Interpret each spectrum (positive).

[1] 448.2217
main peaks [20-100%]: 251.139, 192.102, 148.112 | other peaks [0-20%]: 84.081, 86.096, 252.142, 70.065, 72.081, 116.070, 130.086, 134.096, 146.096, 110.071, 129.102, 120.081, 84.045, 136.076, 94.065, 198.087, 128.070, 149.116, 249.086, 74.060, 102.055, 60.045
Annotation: Tentative formulas, best first: C26H30N3O4+ (94% of fragment height). Fragments with one fitting formula: 148.112 C10H14N+, 146.096 C10H12N+, 134.096 C9H12N+, 116.070 C5H10NO2+, 86.096 C5H12N+, 84.081 C5H10N+, 72.081 C4H10N+, 70.065 C4H8N+. Commonly read as 86.096 (leucine or isoleucine immonium), 84.081 (lysine or pipecolate immonium), though other structures fit. RT 1.7 min.

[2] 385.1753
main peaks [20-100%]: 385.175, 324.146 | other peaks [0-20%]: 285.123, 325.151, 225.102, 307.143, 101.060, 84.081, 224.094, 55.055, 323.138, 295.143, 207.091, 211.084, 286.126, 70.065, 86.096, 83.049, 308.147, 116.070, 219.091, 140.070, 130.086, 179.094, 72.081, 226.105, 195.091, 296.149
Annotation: Fragments with one fitting formula: 116.070 C5H10NO2+, 86.096 C5H12N+, 84.081 C5H10N+, 70.065 C4H8N+, 55.055 C4H7+. Commonly read as 84.081 (lysine or pipecolate immonium), though other structures fit. RT 1.8 min.

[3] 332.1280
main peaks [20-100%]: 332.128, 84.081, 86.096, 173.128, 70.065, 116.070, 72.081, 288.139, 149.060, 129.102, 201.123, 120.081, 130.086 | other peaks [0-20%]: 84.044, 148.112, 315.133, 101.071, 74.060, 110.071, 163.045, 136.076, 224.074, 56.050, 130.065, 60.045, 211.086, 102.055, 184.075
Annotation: Losses from the precursor: CO2 to 288.139. Fragments with one fitting formula: 148.112 C10H14N+, 130.065 C9H8N+, 116.070 C5H10NO2+, 102.055 C4H8NO2+, 101.071 C4H9N2O+, 86.096 C5H12N+, 84.081 C5H10N+, 84.044 C4H6NO+, 74.060 C3H8NO+, 72.081 C4H10N+, 70.065 C4H8N+, 60.045 C2H6NO+, 56.050 C3H6N+. Commonly read as 84.081 (lysine or pipecolate immonium), 84.044 (glutamate or glutamine fragment), 70.065 (proline immonium), though other structures fit. RT 1.7 min.

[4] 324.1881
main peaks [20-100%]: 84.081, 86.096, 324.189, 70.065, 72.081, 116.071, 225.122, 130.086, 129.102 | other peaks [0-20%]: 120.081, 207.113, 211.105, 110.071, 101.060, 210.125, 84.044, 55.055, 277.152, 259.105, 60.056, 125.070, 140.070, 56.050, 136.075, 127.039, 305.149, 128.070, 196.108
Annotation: Ion C14H27N3NaO4+, likely [M+Na]+ of C14H27N3O4; structure open. A better scan would help confirm this. Confidence 0.81. RT 1.8 min.
Annotated peaks: m/z 55.055 C4H7+; m/z 56.050 C3H6N+; m/z 70.065 C4H8N+; m/z 72.081 C4H10N+; m/z 84.044 C4H6NO+; m/z 84.081 C5H10N+; m/z 86.096 C5H12N+; m/z 101.060 C5H9O2+; m/z 110.071 C5H8N3+; m/z 116.071 C5H10NO2+; m/z 125.070 C6H9N2O+; m/z 127.039 C6H7O3+; m/z 128.070 C6H10NO2+; m/z 129.102 C6H13N2O+; m/z 136.075 C8H10NO+; m/z 140.070 C7H10NO2+; m/z 207.113 C11H15N2O2+; m/z 211.105 C8H16N2NaO3+; m/z 277.152 C13H22N2NaO3+; m/z 324.189 precursor

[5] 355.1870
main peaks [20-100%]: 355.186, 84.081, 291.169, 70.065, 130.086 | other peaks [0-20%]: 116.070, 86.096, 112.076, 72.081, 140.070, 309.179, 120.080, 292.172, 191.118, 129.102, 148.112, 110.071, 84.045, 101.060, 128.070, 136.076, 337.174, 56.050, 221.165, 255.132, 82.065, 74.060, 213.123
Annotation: Ion C17H27N2O6+, likely [M+H]+ of C17H26N2O6; structure open. Class: Carboxylic acids and derivatives. Confidence 0.75. RT 1.8 min.
Annotated peaks: m/z 56.050 C3H6N+; m/z 70.065 C4H8N+; m/z 72.081 C4H10N+; m/z 74.060 C3H8NO+; m/z 82.065 C5H8N+; m/z 84.045 C4H6NO+; m/z 84.081 C5H10N+; m/z 86.096 C5H12N+; m/z 101.060 C5H9O2+; m/z 112.076 C6H10NO+; m/z 116.070 C5H10NO2+; m/z 128.070 C6H10NO2+; m/z 129.102 C6H13N2O+; m/z 136.076 C8H10NO+; m/z 140.070 C7H10NO2+; m/z 148.112 C10H14N+; m/z 191.118 C11H15N2O+; m/z 213.123 C10H17N2O3+; m/z 221.165 C13H21N2O+; m/z 255.132 C12H19N2O4+; m/z 291.169 C16H23N2O3+; m/z 309.179 C16H25N2O4+; m/z 337.174 C17H25N2O5+; m/z 355.186 precursor

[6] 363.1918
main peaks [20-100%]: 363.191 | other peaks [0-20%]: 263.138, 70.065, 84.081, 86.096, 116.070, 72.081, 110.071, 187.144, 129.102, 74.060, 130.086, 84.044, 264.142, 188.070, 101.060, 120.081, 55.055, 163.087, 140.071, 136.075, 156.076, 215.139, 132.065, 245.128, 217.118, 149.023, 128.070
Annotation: Tentative formulas, best first: C19H27N2O5+ (91% of fragment height). If right, neutral C19H26N2O5, [M+H]+. If C19H27N2O5+: fragment formulas: 263.138 C14H19N2O3+, 245.128 C14H17N2O2+, 217.118 C9H17N2O4+, 215.139 C10H19N2O3+, 188.070 C11H10NO2+, 187.144 C9H19N2O2+, 163.087 C9H11N2O+, 149.023 C8H5O3+, 140.071 C7H10NO2+, 136.075 C8H10NO+, 132.065 C5H10NO3+, 129.102 C6H13N2O+, 128.070 C6H10NO2+, 116.070 C5H10NO2+, 101.060 C5H9O2+, 86.096 C5H12N+, 84.081 C5H10N+, 84.044 C4H6NO+, 74.060 C3H8NO+, 72.081 C4H10N+, 70.065 C4H8N+, 55.055 C4H7+. RT 1.8 min.

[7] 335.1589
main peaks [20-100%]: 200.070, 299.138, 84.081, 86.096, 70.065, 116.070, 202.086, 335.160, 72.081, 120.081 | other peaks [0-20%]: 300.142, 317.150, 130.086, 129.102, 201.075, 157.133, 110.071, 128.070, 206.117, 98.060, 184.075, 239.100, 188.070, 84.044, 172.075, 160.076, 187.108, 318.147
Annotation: Ion formula probably C17H23N2O5+. Confidence 0.74. RT 1.7 min.
Annotated peaks: m/z 70.065 C4H8N+; m/z 72.081 C4H10N+; m/z 84.044 C4H6NO+; m/z 84.081 C5H10N+; m/z 86.096 C5H12N+; m/z 98.060 C5H8NO+; m/z 116.070 C5H10NO2+; m/z 128.070 C6H10NO2+; m/z 129.102 C6H13N2O+; m/z 157.133 C8H17N2O+; m/z 160.076 C10H10NO+; m/z 172.075 C11H10NO+; m/z 184.075 C12H10NO+; m/z 187.108 C8H15N2O3+; m/z 188.070 C11H10NO2+; m/z 200.070 C12H10NO2+; m/z 202.086 C12H12NO2+; m/z 206.117 C12H16NO2+; m/z 299.138 C17H19N2O3+; m/z 317.150 C17H21N2O4+; m/z 335.160 precursor

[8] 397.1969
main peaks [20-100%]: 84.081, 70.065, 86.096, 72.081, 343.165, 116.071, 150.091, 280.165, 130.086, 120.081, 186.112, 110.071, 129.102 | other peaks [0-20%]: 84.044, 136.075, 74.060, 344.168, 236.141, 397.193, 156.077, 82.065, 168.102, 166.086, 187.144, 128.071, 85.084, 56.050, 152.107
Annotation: Ion C19H29N2O7+, likely [M+H]+ of C19H28N2O7; structure open. A better scan would help confirm this. Confidence 0.85. RT 1.8 min.
Annotated peaks: m/z 56.050 C3H6N+; m/z 70.065 C4H8N+; m/z 72.081 C4H10N+; m/z 74.060 C3H8NO+; m/z 82.065 C5H8N+; m/z 84.044 C4H6NO+; m/z 84.081 C5H10N+; m/z 86.096 C5H12N+; m/z 116.071 C5H10NO2+; m/z 128.071 C6H10NO2+; m/z 129.102 C6H13N2O+; m/z 136.075 C8H10NO+; m/z 150.091 C9H12NO+; m/z 152.107 C9H14NO+; m/z 166.086 C9H12NO2+; m/z 168.102 C9H14NO2+; m/z 186.112 C9H16NO3+; m/z 187.144 C9H19N2O2+; m/z 236.141 C14H20O3+•; m/z 280.165 C16H24O4+•; m/z 343.165 C19H23N2O4+; m/z 397.193 precursor

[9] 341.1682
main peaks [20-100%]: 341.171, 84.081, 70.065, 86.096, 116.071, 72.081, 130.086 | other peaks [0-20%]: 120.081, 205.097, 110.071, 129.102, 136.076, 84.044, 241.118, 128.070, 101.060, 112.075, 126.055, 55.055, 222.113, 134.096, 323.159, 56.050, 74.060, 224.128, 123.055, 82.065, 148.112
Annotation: Ion C16H25N2O6+, likely [M+H]+ of C16H24N2O6; structure open. Confidence 0.70. RT 1.8 min.
Chance of each structure for C16H24N2O6 [M+H]+: Miridesap, O=C(O)C1CCCN1C(=O)CCCCC(=O)N1CCCC1C(=O)O 0.11; not listed 0.89
Annotated peaks: m/z 55.055 C4H7+; m/z 56.050 C3H6N+; m/z 70.065 C4H8N+; m/z 72.081 C4H10N+; m/z 74.060 C3H8NO+; m/z 82.065 C5H8N+; m/z 84.044 C4H6NO+; m/z 84.081 C5H10N+; m/z 86.096 C5H12N+; m/z 101.060 C5H9O2+; m/z 112.075 C6H10NO+; m/z 116.071 C5H10NO2+; m/z 123.055 C6H7N2O+; m/z 126.055 C6H8NO2+; m/z 128.070 C6H10NO2+; m/z 129.102 C6H13N2O+; m/z 134.096 C9H12N+; m/z 136.076 C8H10NO+; m/z 148.112 C10H14N+; m/z 205.097 C11H13N2O2+; m/z 222.113 C12H16NO3+; m/z 224.128 C12H18NO3+; m/z 241.118 C11H17N2O4+; m/z 323.159 C16H23N2O5+; m/z 341.171 precursor

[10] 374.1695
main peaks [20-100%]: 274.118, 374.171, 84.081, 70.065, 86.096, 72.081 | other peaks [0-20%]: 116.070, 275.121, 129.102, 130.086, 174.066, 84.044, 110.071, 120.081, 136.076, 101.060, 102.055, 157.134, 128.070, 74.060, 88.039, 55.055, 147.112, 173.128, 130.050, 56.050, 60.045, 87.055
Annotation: Ion formula probably C17H25N3NaO5+. This ion alone may not settle the call. Confidence 0.57. RT 1.8 min.
Annotated peaks: m/z 70.065 C4H8N+; m/z 72.081 C4H10N+; m/z 84.044 C4H6NO+; m/z 84.081 C5H10N+; m/z 86.096 C5H12N+; m/z 101.060 C5H9O2+; m/z 110.071 C5H8N3+; m/z 116.070 C5H10NO2+; m/z 129.102 C6H13N2O+; m/z 136.076 C8H10NO+; m/z 174.066 C9H8N3O+; m/z 374.171 precursor

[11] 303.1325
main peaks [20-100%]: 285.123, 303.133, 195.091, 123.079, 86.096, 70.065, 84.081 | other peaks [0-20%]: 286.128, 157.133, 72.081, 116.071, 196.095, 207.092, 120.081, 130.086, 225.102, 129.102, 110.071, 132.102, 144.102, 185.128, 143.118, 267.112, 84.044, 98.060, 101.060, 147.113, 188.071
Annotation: [M+H]+ of C16H18N2O4; best candidate, uncertain: Aspergillspin B, OCC(O)C(O)CC(O)c1nccc2c1[nH]c1ccccc12. A better scan would help confirm this. Confidence 0.61. RT 1.7 min.
Chance of each structure for C16H18N2O4 [M+H]+: Aspergillspin B, OCC(O)C(O)CC(O)c1nccc2c1[nH]c1ccccc12 0.61; not listed 0.39
Annotated peaks: m/z 70.065 C4H8N+; m/z 72.081 C4H10N+; m/z 84.081 C5H10N+; m/z 86.096 C5H12N+; m/z 116.071 C5H10NO2+; m/z 129.102 C6H13N2O+; m/z 132.102 C6H14NO2+; m/z 144.102 C7H14NO2+; m/z 195.091 C13H11N2+; m/z 207.092 C14H11N2+; m/z 225.102 C14H13N2O+; m/z 285.123 C16H17N2O3+; m/z 303.133 precursor

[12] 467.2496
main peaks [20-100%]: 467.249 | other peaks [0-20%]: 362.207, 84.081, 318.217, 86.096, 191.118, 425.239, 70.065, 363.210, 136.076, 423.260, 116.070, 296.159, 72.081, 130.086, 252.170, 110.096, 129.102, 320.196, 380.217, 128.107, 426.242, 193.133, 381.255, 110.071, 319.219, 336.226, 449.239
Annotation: Ion formula probably C22H35N4O7+. Confidence 0.72. RT 1.8 min.
Annotated peaks: m/z 70.065 C4H8N+; m/z 72.081 C4H10N+; m/z 84.081 C5H10N+; m/z 86.096 C5H12N+; m/z 110.071 C5H8N3+; m/z 110.096 C7H12N+; m/z 116.070 C5H10NO2+; m/z 128.107 C7H14NO+; m/z 129.102 C6H13N2O+; m/z 136.076 C8H10NO+; m/z 191.118 C11H15N2O+; m/z 193.133 C11H17N2O+; m/z 252.170 C13H22N3O2+; m/z 296.159 C14H22N3O4+; m/z 318.217 C18H28N3O2+; m/z 320.196 C17H26N3O3+; m/z 362.207 C19H28N3O4+; m/z 380.217 C19H30N3O5+; m/z 423.260 C21H35N4O5+; m/z 425.239 C20H33N4O6+; m/z 449.239 C22H33N4O6+; m/z 467.249 precursor

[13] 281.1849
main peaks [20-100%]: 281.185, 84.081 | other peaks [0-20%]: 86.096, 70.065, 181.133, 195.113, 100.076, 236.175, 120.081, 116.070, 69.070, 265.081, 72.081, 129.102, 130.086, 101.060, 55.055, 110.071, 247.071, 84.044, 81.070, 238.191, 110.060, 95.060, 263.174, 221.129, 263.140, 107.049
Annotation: Ion formula probably C15H25N2O3+. A better scan would help confirm this. Confidence 0.75. RT 1.7 min.
Annotated peaks: m/z 55.055 C4H7+; m/z 69.070 C5H9+; m/z 70.065 C4H8N+; m/z 72.081 C4H10N+; m/z 81.070 C6H9+; m/z 84.044 C4H6NO+; m/z 84.081 C5H10N+; m/z 86.096 C5H12N+; m/z 95.060 C5H7N2+; m/z 100.076 C5H10NO+; m/z 101.060 C5H9O2+; m/z 107.049 C7H7O+; m/z 110.060 C6H8NO+; m/z 116.070 C5H10NO2+; m/z 129.102 C6H13N2O+; m/z 181.133 C10H17N2O+; m/z 195.113 C10H15N2O2+; m/z 221.129 C12H17N2O2+; m/z 263.174 C15H23N2O2+; m/z 281.185 precursor

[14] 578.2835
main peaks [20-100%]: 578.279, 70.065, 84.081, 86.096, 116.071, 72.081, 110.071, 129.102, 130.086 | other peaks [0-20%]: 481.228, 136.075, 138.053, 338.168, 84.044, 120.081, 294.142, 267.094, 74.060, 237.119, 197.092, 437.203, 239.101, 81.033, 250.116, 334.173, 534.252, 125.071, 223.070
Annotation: Ion C25H41N5NaO9+, likely [M+Na]+ of C25H41N5O9; structure open. Confidence 0.88. RT 1.9 min.
Annotated peaks: m/z 70.065 C4H8N+; m/z 72.081 C4H10N+; m/z 74.060 C3H8NO+; m/z 81.033 C5H5O+; m/z 84.044 C4H6NO+; m/z 84.081 C5H10N+; m/z 86.096 C5H12N+; m/z 110.071 C5H8N3+; m/z 116.071 C5H10NO2+; m/z 125.071 C6H9N2O+; m/z 129.102 C6H13N2O+; m/z 136.075 C8H10NO+; m/z 138.053 C5H9NNaO2+; m/z 578.279 precursor

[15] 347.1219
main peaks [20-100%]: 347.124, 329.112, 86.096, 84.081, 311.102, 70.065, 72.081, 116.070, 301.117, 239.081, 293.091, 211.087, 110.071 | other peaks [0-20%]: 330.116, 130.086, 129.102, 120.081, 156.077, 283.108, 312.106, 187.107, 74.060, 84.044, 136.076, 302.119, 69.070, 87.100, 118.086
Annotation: Tentative formulas, best first: C15H20N2NaO6+ (97% of fragment height). Losses from the precursor: H2O to 329.112, 2 H2O to 311.102, CH2O2 to 301.117, 3 H2O to 293.091. Fragments with one fitting formula: 118.086 C5H12NO2+, 116.070 C5H10NO2+, 86.096 C5H12N+, 84.081 C5H10N+, 84.044 C4H6NO+, 74.060 C3H8NO+, 72.081 C4H10N+, 70.065 C4H8N+, 69.070 C5H9+. Commonly read as 86.096 (leucine or isoleucine immonium), 84.081 (lysine or pipecolate immonium), 70.065 (proline immonium), though other structures fit. RT 1.9 min.

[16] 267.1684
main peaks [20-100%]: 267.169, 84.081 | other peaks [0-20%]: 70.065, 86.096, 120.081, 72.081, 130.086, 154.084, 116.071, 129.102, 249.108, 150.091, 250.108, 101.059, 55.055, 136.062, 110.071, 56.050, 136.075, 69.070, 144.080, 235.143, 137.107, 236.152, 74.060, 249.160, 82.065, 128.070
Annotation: Tentatively Leucylleucine, CC(C)CC(N)C(=O)NC(CC(C)C)C(=O)O or a related isomer (C12H24N2O3, [M+Na]+). Class: Carboxylic acids and derivatives. A better scan would help confirm this. Confidence 0.54. RT 1.8 min.
Chance of each structure for C12H24N2O3 [M+Na]+: Isoleucylisoleucine, CCC(C)C(N)C(=O)NC(C(=O)O)C(C)CC 0.05; H-Ile-Leu-OH, CCC(C)C(N)C(=O)NC(CC(C)C)C(=O)O 0.03; Leucylleucine, CC(C)CC(N)C(=O)NC(CC(C)C)C(=O)O 0.03; not listed 0.89
Annotated peaks: m/z 55.055 C4H7+; m/z 56.050 C3H6N+; m/z 69.070 C5H9+; m/z 70.065 C4H8N+; m/z 72.081 C4H10N+; m/z 74.060 C3H8NO+; m/z 82.065 C5H8N+; m/z 84.081 C5H10N+; m/z 86.096 C5H12N+; m/z 101.059 C5H9O2+; m/z 116.071 C5H10NO2+; m/z 128.070 C6H10NO2+; m/z 129.102 C6H13N2O+; m/z 136.075 C8H10NO+; m/z 137.107 C8H13N2+; m/z 144.080 C10H10N+; m/z 150.091 C9H12NO+; m/z 154.084 C6H13NNaO2+; m/z 235.143 C11H20N2NaO2+; m/z 267.169 precursor

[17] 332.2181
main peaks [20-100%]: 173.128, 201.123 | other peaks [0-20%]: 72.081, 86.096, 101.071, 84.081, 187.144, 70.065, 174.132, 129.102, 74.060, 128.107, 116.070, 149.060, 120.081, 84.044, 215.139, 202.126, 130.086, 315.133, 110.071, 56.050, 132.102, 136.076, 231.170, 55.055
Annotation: Ion C15H30N3O5+, likely [M+H]+ of C15H29N3O5; structure open. Confidence 0.96. RT 1.8 min.
Chance of each structure for C15H29N3O5 [M+H]+: Thr-Val-Leu, CC(C)CC(NC(=O)C(NC(=O)C(N)C(C)O)C(C)C)C(=O)O 0.20; Thr-Val-Ile, CCC(C)C(NC(=O)C(NC(=O)C(N)C(C)O)C(C)C)C(=O)O 0.14; not listed 0.66
Annotated peaks: m/z 70.065 C4H8N+; m/z 72.081 C4H10N+; m/z 74.060 C3H8NO+; m/z 84.044 C4H6NO+; m/z 84.081 C5H10N+; m/z 86.096 C5H12N+; m/z 101.071 C4H9N2O+; m/z 116.070 C5H10NO2+; m/z 128.107 C7H14NO+; m/z 129.102 C6H13N2O+; m/z 149.060 C9H9O2+; m/z 173.128 C8H17N2O2+; m/z 187.144 C9H19N2O2+; m/z 201.123 C9H17N2O3+

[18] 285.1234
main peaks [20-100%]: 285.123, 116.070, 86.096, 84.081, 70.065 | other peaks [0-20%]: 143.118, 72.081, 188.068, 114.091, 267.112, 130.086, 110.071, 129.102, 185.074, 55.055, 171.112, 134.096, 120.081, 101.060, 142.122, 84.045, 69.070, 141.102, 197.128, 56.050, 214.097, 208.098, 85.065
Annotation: Ion formula probably C14H18N2NaO3+. Class: Carboxylic acids and derivatives. Confidence 0.80. RT 1.8 min.
Annotated peaks: m/z 55.055 C4H7+; m/z 70.065 C4H8N+; m/z 72.081 C4H10N+; m/z 84.081 C5H10N+; m/z 86.096 C5H12N+; m/z 114.091 C6H12NO+; m/z 116.070 C5H10NO2+; m/z 129.102 C6H13N2O+; m/z 134.096 C9H12N+; m/z 143.118 C7H15N2O+; m/z 171.112 C8H15N2O2+; m/z 188.068 C9H11NNaO2+; m/z 267.112 C14H16N2NaO2+; m/z 285.123 precursor

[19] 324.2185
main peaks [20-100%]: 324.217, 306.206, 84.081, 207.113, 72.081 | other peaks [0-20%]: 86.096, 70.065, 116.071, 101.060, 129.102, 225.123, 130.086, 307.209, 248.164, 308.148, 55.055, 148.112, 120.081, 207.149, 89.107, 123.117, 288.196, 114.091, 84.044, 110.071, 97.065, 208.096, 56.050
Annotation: Ion formula probably C18H30NO4+. A better scan would help confirm this. Confidence 0.56. RT 1.7 min.
Annotated peaks: m/z 55.055 C4H7+; m/z 56.050 C3H6N+; m/z 70.065 C4H8N+; m/z 72.081 C4H10N+; m/z 84.044 C4H6NO+; m/z 84.081 C5H10N+; m/z 86.096 C5H12N+; m/z 97.065 C6H9O+; m/z 101.060 C5H9O2+; m/z 114.091 C6H12NO+; m/z 116.071 C5H10NO2+; m/z 123.117 C9H15+; m/z 148.112 C10H14N+; m/z 208.096 C11H14NO3+; m/z 248.164 C15H22NO2+; m/z 288.196 C18H26NO2+; m/z 306.206 C18H28NO3+; m/z 324.217 precursor

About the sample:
Sample origin: Mus musculus
MS platform: Q Exactive
Study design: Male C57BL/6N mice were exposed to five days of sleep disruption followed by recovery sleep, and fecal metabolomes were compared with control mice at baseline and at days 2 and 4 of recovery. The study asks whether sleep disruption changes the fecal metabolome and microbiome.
Strain: C57BL/6N
Material: feces
Method: C18 UHPLC, Q Exactive, positive mode
Title: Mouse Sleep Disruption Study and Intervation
